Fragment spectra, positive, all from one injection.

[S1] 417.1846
206.118   999 (C12H16NO2+);
224.128   877 (C12H18NO3+);
207.102   847 (C12H15O3+);
417.187   596 (precursor);
242.139   448 (C12H20NO4+);
182.117   363 (C10H16NO2+);
165.091   322 (C10H13O2+);
136.111   297 (C9H14N+);
140.106   296 (C8H14NO+);
151.038   272 (C8H7O3+);
150.054   229 (C8H8NO2+);
282.134   202 (C14H20NO5+);
399.177   187 (C18H27N2O8+);
111.007   174 (C5H3O3+)
Interpretation: Tentative composition C18H29N2O9+. Confidence 0.78. Eluted at 3.6 min.

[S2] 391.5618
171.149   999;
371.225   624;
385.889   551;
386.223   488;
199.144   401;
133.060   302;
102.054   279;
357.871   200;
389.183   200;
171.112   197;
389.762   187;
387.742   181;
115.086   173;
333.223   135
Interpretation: By mass alone: 115.086 C5H11N2O+, 102.054 C4H8NO2+. Eluted at 3.6 min.

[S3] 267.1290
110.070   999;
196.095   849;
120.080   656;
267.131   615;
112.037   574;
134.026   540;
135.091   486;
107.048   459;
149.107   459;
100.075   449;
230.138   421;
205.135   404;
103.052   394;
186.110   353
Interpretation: No confident match or formula. Eluted at 3.6 min.

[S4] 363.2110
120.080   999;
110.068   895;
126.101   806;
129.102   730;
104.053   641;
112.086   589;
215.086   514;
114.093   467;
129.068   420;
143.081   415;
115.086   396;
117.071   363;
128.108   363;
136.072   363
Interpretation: By mass alone: 128.108 C7H14NO+, 115.086 C5H11N2O+. Eluted at 3.7 min.

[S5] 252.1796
193.134   999 (C11H17N2O+);
151.086   316 (C8H11N2O+);
150.078   129;
194.136   99;
149.071   89 (C8H9N2O+);
122.083   85;
121.075   80 (C7H9N2+);
107.048   79 (C7H7O+);
123.090   78 (C7H11N2+);
177.103   68 (C10H13N2O+);
120.080   53 (C8H10N+);
149.107   45 (C9H13N2+);
235.155   43 (C12H19N4O+);
252.182   42 (precursor)
Interpretation: Ion C12H22N5O+, likely [M+H]+ of C12H21N5O; structure open. A better scan would help confirm this. Confidence 0.72. Eluted at 3.7 min.
Candidates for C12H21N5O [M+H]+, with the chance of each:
  CC(C)C1C(=O)C(CCCNC(=N)N)=NC=C1N 0.15
  CCC(C)c1ncc(CCCNC(=N)N)[nH]c1=O (in silico) 0.06
  Arglecin, CC(C)Cc1ncc(CCCNC(=N)N)[nH]c1=O 0.05
  not listed 0.74

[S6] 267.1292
110.070   999;
107.048   722;
267.130   614 (precursor);
196.095   535;
120.080   533 (C8H10N+);
112.036   464 (C3H7NNaO2+);
130.064   355 (C9H8N+);
148.076   355 (C9H10NO+);
105.068   307;
152.056   302;
205.135   300;
158.060   298 (C10H8NO+);
146.059   291 (C9H8NO+);
104.052   268
Interpretation: Tentative composition C11H20N2NaO4+. This ion alone may not settle the call. Confidence 0.64. Eluted at 3.8 min.

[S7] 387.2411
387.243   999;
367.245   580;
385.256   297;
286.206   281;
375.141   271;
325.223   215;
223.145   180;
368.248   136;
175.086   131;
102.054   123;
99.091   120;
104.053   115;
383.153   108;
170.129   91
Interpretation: By mass alone: 102.054 C4H8NO2+, 99.091 C5H11N2+. Eluted at 3.8 min.

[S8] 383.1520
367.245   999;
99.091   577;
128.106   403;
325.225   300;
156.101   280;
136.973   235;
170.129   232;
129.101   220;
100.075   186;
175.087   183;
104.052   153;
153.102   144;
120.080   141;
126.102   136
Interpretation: By mass alone: 99.091 C5H11N2+. Eluted at 3.8 min.

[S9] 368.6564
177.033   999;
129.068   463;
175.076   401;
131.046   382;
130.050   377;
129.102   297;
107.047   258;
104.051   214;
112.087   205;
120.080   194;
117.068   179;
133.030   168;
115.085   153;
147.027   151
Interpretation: By mass alone: 115.085 C5H11N2O+. Eluted at 3.8 min.

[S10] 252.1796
193.134   999 (C11H17N2O+);
164.094   225;
163.087   198 (C9H11N2O+);
120.080   124 (C8H10N+);
128.106   113 (C7H14NO+);
194.137   106;
107.048   104 (C7H7O+);
136.063   104;
135.091   95 (C8H11N2+);
149.071   72 (C8H9N2O+);
165.101   64 (C9H13N2O+);
177.100   48 (C10H13N2O+);
121.076   45 (C7H9N2+);
147.081   41
Interpretation: Ion C12H22N5O+, likely [M+H]+ of C12H21N5O; structure open. A better scan would help confirm this. Confidence 0.90. Eluted at 3.8 min.
Candidates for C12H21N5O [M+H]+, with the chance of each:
  CC(C)C1C(=O)C(CCCNC(=N)N)=NC=C1N 0.17
  CCC(C)c1ncc(CCCNC(=N)N)[nH]c1=O (in silico) 0.07
  Arglecin, CC(C)Cc1ncc(CCCNC(=N)N)[nH]c1=O 0.05
  not listed 0.71

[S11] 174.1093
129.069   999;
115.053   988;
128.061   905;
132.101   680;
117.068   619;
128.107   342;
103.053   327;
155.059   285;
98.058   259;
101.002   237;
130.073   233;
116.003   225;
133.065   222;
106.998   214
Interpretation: Composition C8H16NO3+; not identified further. A better scan would help confirm this. Much of the strong signal is not assigned to this ion. Eluted at 3.9 min.

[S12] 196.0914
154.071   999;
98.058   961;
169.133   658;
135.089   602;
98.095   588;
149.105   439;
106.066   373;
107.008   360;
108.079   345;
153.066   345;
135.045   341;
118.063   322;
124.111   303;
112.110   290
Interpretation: Tentative composition C8H15NNaO3+. This ion alone may not settle the call. Much of the strong signal is not assigned to this ion. Eluted at 3.9 min.

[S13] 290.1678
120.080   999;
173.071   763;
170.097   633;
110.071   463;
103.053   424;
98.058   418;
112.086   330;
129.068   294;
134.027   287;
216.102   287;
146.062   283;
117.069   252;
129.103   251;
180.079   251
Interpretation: No annotation. Eluted at 3.9 min.

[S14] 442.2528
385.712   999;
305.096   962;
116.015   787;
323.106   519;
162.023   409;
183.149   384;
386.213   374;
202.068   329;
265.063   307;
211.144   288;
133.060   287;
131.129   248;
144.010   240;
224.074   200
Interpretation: Tentative composition C21H36N3O7+. The call may need more than this one scan. Much of the strong signal is not assigned to this ion. Eluted at 4.0 min.

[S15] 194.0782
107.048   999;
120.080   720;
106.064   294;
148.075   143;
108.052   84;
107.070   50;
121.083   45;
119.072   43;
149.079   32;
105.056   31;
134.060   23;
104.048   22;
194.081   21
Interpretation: Precursor loses C2H2O3 to 120.080. Formula candidates: C10H12NO3+ (score 0.73, explains 79%). If right, neutral C10H11NO3, [M+H]+. If C10H12NO3+: fragments: 148.075 C9H10NO+, 120.080 C8H10N+, 107.048 C7H7O+, 106.064 C7H8N+. Eluted at 4.1 min.

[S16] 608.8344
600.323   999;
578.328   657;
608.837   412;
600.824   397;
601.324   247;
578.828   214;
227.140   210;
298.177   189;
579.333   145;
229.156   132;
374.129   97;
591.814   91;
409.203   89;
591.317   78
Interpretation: Precursor loses CH2O to 578.828. Eluted at 4.1 min.

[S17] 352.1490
173.107   999 (C11H13N2+);
147.091   965 (C9H11N2+);
159.092   949 (C10H11N2+);
173.071   573 (C10H9N2O+);
352.151   415 (precursor);
120.080   378 (C8H10N+);
201.066   365 (C11H9N2O2+);
218.092   355 (C11H12N3O2+);
129.102   278 (C6H13N2O+);
175.087   271 (C10H11N2O+);
201.123   256 (C9H17N2O3+);
291.134   253 (C15H19N2O4+);
335.124   245 (C16H19N2O6+);
317.115   235 (C16H17N2O5+)
Interpretation: [M+H]+ of C16H21N3O6; best candidate, uncertain: Cc1cc2nc(C(N)=O)c(=O)n(CC(O)C(O)C(O)CO)c2cc1C. Confidence 0.59. Eluted at 4.1 min.
Candidates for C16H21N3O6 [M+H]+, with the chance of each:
  Cc1cc2nc(C(N)=O)c(=O)n(CC(O)C(O)C(O)CO)c2cc1C 0.59
  Cc1ccc2nc(C(N)=O)c(=O)n(CC(O)C(O)C(O)CO)c2c1C 0.08
  not listed 0.33

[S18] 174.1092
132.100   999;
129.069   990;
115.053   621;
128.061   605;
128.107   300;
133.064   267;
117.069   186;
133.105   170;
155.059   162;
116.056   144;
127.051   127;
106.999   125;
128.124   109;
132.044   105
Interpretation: Tentative composition C8H16NO3+. A better scan would help confirm this. Much of the strong signal is not assigned to this ion. Eluted at 4.2 min.

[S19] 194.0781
107.048   999 (C7H7O+);
120.080   624 (C8H10N+);
106.064   212 (C7H8N+);
148.075   192 (C9H10NO+);
108.052   87;
121.083   53;
119.072   41;
107.070   37;
134.059   30;
194.081   27 (precursor);
149.079   25;
104.048   21
Interpretation: Tentative composition C10H12NO3+. A better scan would help confirm this. Confidence 0.61. Eluted at 4.3 min.
Candidates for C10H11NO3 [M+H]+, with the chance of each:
  N-Formyl-phenylalanine, O=CNC(Cc1ccccc1)C(=O)O 0.13
  not listed 0.87

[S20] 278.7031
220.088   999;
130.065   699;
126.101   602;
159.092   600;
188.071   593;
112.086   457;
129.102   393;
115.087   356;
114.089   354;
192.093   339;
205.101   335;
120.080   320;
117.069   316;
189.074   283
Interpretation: No annotation. Eluted at 4.4 min.

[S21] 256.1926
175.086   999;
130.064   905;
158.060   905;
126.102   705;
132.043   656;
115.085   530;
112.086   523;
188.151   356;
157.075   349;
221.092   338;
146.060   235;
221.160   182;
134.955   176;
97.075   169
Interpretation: No confident match or formula. Eluted at 4.4 min.

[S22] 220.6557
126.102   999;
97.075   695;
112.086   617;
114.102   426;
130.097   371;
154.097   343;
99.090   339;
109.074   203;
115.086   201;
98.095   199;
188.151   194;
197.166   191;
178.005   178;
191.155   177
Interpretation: Unknown. Eluted at 4.6 min.

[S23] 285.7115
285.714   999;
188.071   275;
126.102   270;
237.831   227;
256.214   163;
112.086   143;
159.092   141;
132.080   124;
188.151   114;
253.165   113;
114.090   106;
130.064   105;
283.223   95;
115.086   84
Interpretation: Unassigned. Eluted at 4.6 min.

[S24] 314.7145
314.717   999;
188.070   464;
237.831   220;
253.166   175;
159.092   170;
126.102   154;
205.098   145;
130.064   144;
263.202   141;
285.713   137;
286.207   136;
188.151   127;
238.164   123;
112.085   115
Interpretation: No annotation. Eluted at 4.6 min.

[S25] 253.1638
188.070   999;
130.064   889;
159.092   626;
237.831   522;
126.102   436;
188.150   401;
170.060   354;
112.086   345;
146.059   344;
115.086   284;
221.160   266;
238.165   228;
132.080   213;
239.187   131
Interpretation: By mass alone: 115.086 C5H11N2O+. Eluted at 4.6 min.

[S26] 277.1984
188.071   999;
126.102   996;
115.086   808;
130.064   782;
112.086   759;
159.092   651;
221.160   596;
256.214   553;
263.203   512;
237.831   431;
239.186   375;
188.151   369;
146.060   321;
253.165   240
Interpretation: By mass alone: 115.086 C5H11N2O+. Eluted at 4.7 min.

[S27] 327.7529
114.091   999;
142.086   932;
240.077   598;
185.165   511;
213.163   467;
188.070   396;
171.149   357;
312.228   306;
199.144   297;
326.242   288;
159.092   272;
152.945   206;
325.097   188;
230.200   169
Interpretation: No confident match or formula. Eluted at 4.8 min.

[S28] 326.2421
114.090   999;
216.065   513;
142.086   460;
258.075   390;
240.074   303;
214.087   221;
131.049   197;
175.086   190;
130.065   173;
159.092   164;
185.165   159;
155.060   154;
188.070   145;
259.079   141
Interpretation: Unassigned. Eluted at 4.8 min.

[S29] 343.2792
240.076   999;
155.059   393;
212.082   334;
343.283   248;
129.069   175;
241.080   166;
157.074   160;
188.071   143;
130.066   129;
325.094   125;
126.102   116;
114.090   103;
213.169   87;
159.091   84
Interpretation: Tentative composition C16H35N6O2+. A better scan would help confirm this. Much of the strong signal is not assigned to this ion. Eluted at 4.9 min.

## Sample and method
Organism or sample type: Photorhabdus or Xenorhabdus
MS platform: impact
Preparation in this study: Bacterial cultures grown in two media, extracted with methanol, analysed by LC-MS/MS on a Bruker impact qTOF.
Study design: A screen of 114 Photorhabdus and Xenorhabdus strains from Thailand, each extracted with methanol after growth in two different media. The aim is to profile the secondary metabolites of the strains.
Extract: methanol
Method: Bruker impact qTOF LC-MS/MS
Material: bacterial culture extract
Study: PhotoXeno Thai screen
Accession: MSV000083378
